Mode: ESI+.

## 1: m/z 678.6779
678.672 13 C44H88NO3+ precursor
660.663 2
643.639 100 C44H83O2+ (loss of H2O + NH3)
642.635 76 C44H82O2+•
641.632 9
640.626 2
363.361 3
362.358 12
361.355 14
360.352 6
-> Best ion formula, uncertain: C44H88NO3+. (p = 0.65). Eluted at 558 s.

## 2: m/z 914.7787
914.778 82 C57H104NO7+ precursor
904.743 34
897.746 6
887.572 4
879.742 100 C57H99O6+ (loss of H2O + NH3)
870.429 3
861.733 3
832.586 5
631.492 14 C39H67O6+
605.477 7 C37H65O6+
601.519 10 C39H69O4+
599.504 26 C39H67O4+
597.487 11 C39H65O4+
577.518 6 C37H69O4+
-> Best ion formula, uncertain: C57H104NO7+. Eluted at 544 s.

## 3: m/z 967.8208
967.820 100 C57H112N2O7P+ precursor
949.820 4
912.767 33
895.742 22 C53H102NO7P+•
886.757 5
877.729 4 C53H100NO6P+•
869.727 4 C54H98N2O4P+ (loss of C3H14O3)
811.606 2
685.563 3 C39H78N2O5P+
615.499 20
613.481 7
601.520 8
599.504 6
184.073 21 C5H15NO4P+
-> Best ion formula, uncertain: C57H112N2O7P+. Eluted at 554 s.

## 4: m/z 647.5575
647.559 100 C39H76NaO5+ precursor
645.499 1
642.635 1
642.601 3
642.498 1
612.599 14
607.566 31
478.393 1
360.353 1
341.306 8 C21H41O3+
332.321 1
-> Best ion formula, uncertain: C39H76NaO5+. Eluted at 536 s.

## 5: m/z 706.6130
706.610 79 C47H80NO3+ precursor
689.710 9
689.586 8 C47H77O3+ (loss of NH3)
671.597 3
591.566 4
385.345 41 C27H45O+
384.330 5
383.332 100 C27H43O+
383.206 3
369.353 30 C27H45+
367.336 65 C27H43+
313.292 5 C23H37+
184.072 3
147.118 3
-> C47H80NO3+; most likely C47H76O3 as [M+NH4]+. No structure assigned. Class: Steroids and steroid derivatives. (p = 0.94). Eluted at 543 s.
Possible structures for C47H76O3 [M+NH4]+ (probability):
  CCCCCC=CCC=CCC=CCC=CCCCC(=O)OC1CC(O)CC2=CCC3C4CCC(C(C)CCCC(C)C)C4(C)CCC3C21C, p=0.24
  CCCCCC=CCC=CCC=CCC=CCCCC(=O)OOC1CCC2(C)C(=CCC3C2CCC2(C)C(C(C)CCCC(C)C)CCC32)C1, p=0.09
  other, p=0.67

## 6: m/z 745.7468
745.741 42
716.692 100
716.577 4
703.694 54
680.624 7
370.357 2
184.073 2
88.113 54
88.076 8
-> Fragments with one fitting formula: 88.113 C5H14N+, 88.076 C4H10NO+. Eluted at 556 s.

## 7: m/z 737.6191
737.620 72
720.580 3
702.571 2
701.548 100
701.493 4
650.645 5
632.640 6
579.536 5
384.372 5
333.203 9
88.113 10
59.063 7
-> Composition C47H81N2O4+; not identified further. Another ion of the same compound would help confirm this. Eluted at 533 s.

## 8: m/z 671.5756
671.577 59 C47H75O2+ precursor
636.599 3
369.352 100 C27H45+
367.337 18 C27H43+
303.233 9 C20H31O2+
259.240 3
243.212 3
203.179 3
175.147 4
161.132 8 C12H17+
159.120 2
147.117 6 C11H15+
145.101 3
135.117 5 C10H15+
-> Probably CE 20:5, C47H74O2, as [M+H]+. (p = 0.74). Eluted at 557 s.

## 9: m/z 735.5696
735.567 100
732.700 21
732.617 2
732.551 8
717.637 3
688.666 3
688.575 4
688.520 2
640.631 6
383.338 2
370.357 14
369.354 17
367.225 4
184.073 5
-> Best ion formula, uncertain: C49H76NaO3+. Another ion of the same compound would help confirm this. Eluted at 553 s.

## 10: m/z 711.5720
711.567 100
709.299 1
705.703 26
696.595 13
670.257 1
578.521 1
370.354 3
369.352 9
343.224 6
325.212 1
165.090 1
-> Best ion formula, uncertain: C47H76NaO3+. This scan alone may not settle the call. Eluted at 559 s.

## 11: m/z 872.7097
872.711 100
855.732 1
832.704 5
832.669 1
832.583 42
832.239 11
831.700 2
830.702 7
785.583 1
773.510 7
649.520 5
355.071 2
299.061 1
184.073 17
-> Best ion formula, uncertain: C50H99NO8P+. Eluted at 546 s.

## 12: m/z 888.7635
888.765 71 C55H102NO7+ precursor
880.722 91
872.713 12
871.745 4
853.729 100 C55H97O6+ (loss of H2O + NH3)
835.718 5 C55H95O5+ (loss of 2 H2O + NH3)
787.606 7
601.518 6 C39H69O4+
599.502 7 C39H67O4+
597.487 15
575.503 14 C37H67O4+
573.488 11 C37H65O4+
571.473 4 C37H63O4+
184.073 6
-> Best ion formula, uncertain: C55H102NO7+. Eluted at 546 s.

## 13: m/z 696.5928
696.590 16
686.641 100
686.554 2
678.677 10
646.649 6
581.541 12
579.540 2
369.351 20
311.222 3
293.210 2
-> Best ion formula, uncertain: C45H78NO4+. This scan alone may not settle the call. Some main peaks are unassigned, so the spectrum may be mixed. Eluted at 548 s.

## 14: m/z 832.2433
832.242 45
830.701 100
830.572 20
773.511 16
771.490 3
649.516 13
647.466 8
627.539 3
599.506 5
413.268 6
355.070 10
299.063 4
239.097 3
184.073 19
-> Reads as siloxane background ion. This scan alone may not settle the call. (p = 0.93). Eluted at 545 s.

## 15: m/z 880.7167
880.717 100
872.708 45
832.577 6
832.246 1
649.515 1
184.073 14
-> Best ion formula, uncertain: C52H99NO7P+. Eluted at 546 s.

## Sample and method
Organism or sample type: Mus musculus
Sample metadata: time: 10 months; material: plasma; treatment: maternal Western high-fat diet, no BPA
Data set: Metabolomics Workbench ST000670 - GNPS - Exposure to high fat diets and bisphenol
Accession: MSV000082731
